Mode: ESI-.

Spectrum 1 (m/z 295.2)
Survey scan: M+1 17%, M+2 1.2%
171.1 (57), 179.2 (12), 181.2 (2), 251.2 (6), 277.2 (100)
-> Ion formula probably C18H31O3-. This scan alone may not settle the call. It comes off at 44.0 min. CE 35.

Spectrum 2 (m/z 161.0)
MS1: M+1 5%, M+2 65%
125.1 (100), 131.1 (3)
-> Ion formula probably C6H3Cl2O-. This scan alone may not settle the call. It comes off at 44.1 min. CE 35.

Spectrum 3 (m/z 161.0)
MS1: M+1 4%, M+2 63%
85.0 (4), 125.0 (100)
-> Ion formula probably C6H3Cl2O-. This scan alone may not settle the call. It comes off at 44.0 min. CE 35.

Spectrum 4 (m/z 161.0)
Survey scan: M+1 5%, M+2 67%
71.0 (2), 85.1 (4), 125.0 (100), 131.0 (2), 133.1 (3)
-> Ion formula C6H3Cl2O-; adduct and structure open. This scan alone may not settle the call. It comes off at 44.2 min. CE 35.

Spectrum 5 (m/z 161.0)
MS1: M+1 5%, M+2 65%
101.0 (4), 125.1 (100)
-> Ion formula C6H3Cl2O-; adduct and structure open. This scan alone may not settle the call. It comes off at 44.2 min. CE 35.

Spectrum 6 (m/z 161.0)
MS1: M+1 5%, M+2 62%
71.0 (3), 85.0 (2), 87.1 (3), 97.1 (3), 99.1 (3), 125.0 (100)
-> Ion formula C6H3Cl2O-; adduct and structure open. This scan alone may not settle the call. It comes off at 44.1 min. CE 35.

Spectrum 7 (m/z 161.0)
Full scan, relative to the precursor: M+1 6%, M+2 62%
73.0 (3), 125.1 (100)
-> Ion formula C6H3Cl2O-; adduct and structure open. This scan alone may not settle the call. It comes off at 44.2 min. CE 35.

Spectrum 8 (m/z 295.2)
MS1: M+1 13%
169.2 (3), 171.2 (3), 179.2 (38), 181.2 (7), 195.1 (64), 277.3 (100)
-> Ion formula probably C18H31O3-. This scan alone may not settle the call. It comes off at 43.8 min. CE 35.

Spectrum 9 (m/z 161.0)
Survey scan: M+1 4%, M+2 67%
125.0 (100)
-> Ion formula probably C6H3Cl2O-. This scan alone may not settle the call. It comes off at 44.0 min. CE 35.

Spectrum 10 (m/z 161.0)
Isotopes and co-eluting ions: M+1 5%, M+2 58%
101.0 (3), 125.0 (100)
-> Ion formula probably C6H3Cl2O-. This scan alone may not settle the call. It comes off at 43.9 min. CE 35.

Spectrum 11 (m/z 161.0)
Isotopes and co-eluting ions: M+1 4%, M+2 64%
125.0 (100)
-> Ion formula C6H3Cl2O-; adduct and structure open. This scan alone may not settle the call. It comes off at 44.1 min. CE 35.

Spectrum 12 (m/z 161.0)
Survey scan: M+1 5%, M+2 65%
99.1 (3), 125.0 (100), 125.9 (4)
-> Ion formula probably C6H3Cl2O-. This scan alone may not settle the call. It comes off at 43.9 min. CE 35.

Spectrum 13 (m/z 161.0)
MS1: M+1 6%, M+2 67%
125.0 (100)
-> Ion formula C6H3Cl2O-; adduct and structure open. This scan alone may not settle the call. It comes off at 44.1 min. CE 35.

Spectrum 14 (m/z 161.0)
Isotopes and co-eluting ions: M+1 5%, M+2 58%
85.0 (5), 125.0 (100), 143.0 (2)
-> Ion formula probably C6H3Cl2O-. This scan alone may not settle the call. It comes off at 43.8 min. CE 35.

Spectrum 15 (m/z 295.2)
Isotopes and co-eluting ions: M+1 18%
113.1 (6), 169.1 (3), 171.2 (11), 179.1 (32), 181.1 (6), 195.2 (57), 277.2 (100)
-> Ion formula probably C18H31O3-. This scan alone may not settle the call. It comes off at 43.9 min. CE 35.

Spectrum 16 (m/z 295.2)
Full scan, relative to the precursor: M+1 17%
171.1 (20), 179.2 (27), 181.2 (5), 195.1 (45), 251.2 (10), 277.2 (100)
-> Ion formula probably C18H31O3-. This scan alone may not settle the call. It comes off at 43.9 min. CE 35.

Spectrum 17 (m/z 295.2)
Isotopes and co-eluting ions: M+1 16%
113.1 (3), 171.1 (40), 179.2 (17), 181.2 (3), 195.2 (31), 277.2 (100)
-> Ion formula probably C18H31O3-. This scan alone may not settle the call. It comes off at 43.9 min. CE 35.

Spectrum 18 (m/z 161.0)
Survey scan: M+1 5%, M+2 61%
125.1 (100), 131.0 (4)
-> Ion formula C6H3Cl2O-; adduct and structure open. This scan alone may not settle the call. It comes off at 43.8 min. CE 35.

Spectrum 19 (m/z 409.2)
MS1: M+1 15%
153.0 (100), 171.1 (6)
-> Ion formula probably C19H38O7P-. This scan alone may not settle the call. It comes off at 44.2 min. CE 35.

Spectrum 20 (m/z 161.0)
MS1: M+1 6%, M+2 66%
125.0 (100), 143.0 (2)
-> Ion formula C6H3Cl2O-; adduct and structure open. This scan alone may not settle the call. It comes off at 43.8 min. CE 35.

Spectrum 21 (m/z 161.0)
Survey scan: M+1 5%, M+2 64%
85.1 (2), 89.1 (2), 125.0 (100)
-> Ion formula C6H3Cl2O-; adduct and structure open. This scan alone may not settle the call. It comes off at 44.3 min. CE 35.

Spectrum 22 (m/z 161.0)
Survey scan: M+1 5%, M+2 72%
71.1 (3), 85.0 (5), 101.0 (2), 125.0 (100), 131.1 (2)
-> Ion formula probably C6H3Cl2O-. This scan alone may not settle the call. It comes off at 43.9 min. CE 35.

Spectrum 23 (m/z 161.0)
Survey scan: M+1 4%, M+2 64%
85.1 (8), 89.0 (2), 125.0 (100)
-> Ion formula C6H3Cl2O-; adduct and structure open. This scan alone may not settle the call. It comes off at 43.7 min. CE 35.

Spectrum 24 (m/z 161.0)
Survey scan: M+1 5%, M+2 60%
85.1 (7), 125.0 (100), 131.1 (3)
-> Ion formula probably C6H3Cl2O-. This scan alone may not settle the call. It comes off at 44.0 min. CE 35.

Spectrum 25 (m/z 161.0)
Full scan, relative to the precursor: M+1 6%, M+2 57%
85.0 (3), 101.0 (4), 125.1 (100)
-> Ion formula C6H3Cl2O-; adduct and structure open. This scan alone may not settle the call. It comes off at 43.8 min. CE 35.

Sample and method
Listed for the study as a whole: Jatropha curcas, blank sample
Mass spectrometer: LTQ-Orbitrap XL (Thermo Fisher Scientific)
Run details: organism: Jatropha curcas; isolate: KDRI2022_SE15_JC0001; tissue: fruit
Project: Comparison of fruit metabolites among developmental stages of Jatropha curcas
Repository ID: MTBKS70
